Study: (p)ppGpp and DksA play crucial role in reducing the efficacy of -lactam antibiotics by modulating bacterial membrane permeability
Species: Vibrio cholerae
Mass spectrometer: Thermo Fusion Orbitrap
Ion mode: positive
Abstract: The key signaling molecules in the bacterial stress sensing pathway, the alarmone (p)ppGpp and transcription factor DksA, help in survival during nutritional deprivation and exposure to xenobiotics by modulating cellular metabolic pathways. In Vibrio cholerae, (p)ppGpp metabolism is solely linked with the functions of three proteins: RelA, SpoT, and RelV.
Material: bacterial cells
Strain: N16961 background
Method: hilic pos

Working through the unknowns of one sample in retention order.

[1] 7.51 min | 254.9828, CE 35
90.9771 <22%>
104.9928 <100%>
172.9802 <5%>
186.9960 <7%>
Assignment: Likely salt cluster ion: C5H7O6Na4+. (p = 0.97)

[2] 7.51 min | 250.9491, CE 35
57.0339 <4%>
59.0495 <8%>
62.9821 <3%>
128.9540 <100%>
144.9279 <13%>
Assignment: Likely inorganic or metal-containing ion. (p = 0.80)

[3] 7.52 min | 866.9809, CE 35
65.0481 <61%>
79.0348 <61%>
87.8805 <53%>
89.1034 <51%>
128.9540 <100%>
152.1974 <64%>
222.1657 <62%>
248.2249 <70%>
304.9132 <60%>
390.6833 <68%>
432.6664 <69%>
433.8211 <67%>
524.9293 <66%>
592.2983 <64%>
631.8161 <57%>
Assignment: Likely salt cluster ion: C16H26N2O23Na11+. A better scan would help confirm this. (p = 0.73)

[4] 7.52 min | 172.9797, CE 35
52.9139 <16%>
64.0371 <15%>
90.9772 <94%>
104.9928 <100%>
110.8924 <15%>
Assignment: Likely salt cluster ion: C3H4O4Na3+. A better scan would help confirm this. (p = 0.95)

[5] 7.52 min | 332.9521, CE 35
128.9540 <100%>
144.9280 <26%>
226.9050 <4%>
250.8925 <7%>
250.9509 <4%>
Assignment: Likely inorganic or metal-containing ion. (p = 0.80)

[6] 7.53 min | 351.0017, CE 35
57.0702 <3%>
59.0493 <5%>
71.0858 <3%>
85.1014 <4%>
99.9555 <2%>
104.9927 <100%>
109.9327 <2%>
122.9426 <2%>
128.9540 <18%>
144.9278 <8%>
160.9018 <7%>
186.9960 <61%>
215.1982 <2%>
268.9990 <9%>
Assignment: Likely salt cluster ion: C8H12O8Na5+. (p = 0.97)

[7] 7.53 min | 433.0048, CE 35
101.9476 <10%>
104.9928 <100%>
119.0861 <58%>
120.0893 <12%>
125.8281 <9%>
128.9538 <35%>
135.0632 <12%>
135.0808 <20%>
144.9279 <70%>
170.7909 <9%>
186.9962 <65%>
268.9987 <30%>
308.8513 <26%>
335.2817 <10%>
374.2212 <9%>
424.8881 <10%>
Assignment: Likely salt cluster ion: C10H15O10Na6+. (p = 0.69)

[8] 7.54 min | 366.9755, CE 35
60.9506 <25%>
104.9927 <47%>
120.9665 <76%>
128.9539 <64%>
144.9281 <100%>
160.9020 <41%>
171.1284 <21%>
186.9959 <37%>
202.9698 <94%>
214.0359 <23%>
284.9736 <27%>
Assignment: Likely inorganic or metal-containing ion. A better scan would help confirm this. (p = 0.78)

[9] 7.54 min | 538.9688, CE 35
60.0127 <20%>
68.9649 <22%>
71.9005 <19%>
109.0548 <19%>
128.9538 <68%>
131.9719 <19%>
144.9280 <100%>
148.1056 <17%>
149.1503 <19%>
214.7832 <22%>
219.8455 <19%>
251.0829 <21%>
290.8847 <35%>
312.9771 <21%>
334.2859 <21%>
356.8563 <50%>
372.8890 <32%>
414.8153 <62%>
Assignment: Likely inorganic or metal-containing ion. (p = 0.65)

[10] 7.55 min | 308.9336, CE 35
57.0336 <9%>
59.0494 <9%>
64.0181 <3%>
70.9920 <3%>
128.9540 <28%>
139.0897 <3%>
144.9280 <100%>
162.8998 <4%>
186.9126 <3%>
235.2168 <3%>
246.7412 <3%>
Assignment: Likely inorganic or metal-containing ion. (p = 0.80)

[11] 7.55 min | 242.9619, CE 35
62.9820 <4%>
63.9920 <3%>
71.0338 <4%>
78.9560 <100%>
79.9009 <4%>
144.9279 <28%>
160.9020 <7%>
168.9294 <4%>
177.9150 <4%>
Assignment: Likely inorganic or metal-containing ion. (p = 0.80)

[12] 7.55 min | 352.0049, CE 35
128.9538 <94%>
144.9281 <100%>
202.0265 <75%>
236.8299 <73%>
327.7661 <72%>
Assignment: Likely inorganic or metal-containing ion. (p = 0.65)

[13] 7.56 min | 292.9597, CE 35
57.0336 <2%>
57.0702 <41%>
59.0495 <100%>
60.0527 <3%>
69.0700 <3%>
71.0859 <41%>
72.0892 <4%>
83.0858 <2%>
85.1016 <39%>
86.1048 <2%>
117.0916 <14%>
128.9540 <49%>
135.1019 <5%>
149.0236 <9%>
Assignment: Unassigned. The spectrum may be mixed.

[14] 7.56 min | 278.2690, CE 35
57.0702 <35%> <C4H9+>
59.0495 <100%> <C3H7O+>
71.0859 <33%> <C5H11+>
85.1016 <27%> <C6H13+>
97.0077 <3%>
103.0758 <78%> <C5H11O2+>
121.0864 <15%> <C5H13O3+>
149.0236 <9%>
160.1239 <2%>
201.0475 <3%>
219.0578 <4%>
262.2901 <2%>
Assignment: [M+NH4]+ of C15H32O3; a weak lead is 1-[2-(2-methoxyethoxy)ethoxy]decane, CCCCCCCCCCOCCOCCOC or something close to it. Class: Organooxygen compounds. (p = 0.52).
Candidates for C15H32O3 [M+NH4]+, with the chance of each: 1-[2-(2-methoxyethoxy)ethoxy]decane, CCCCCCCCCCOCCOCCOC (0.52); 2-(1-decoxypropan-2-yloxy)ethanol, CCCCCCCCCCOCC(C)OCCO (0.04); not listed (0.44)

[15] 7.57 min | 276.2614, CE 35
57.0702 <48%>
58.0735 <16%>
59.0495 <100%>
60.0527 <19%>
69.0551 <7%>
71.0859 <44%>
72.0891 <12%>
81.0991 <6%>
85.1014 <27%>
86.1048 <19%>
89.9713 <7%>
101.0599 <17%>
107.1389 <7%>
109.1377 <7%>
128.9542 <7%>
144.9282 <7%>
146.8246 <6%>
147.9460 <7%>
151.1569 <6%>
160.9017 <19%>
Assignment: C16H35O3+; most likely C16H34O3 as [M+H]+. No structure assigned. The selected precursor is its M+1 isotope peak. (p = 0.92)

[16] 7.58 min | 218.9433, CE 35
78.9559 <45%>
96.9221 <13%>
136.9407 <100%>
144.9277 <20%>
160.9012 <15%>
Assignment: Likely inorganic or metal-containing ion. (p = 0.80)
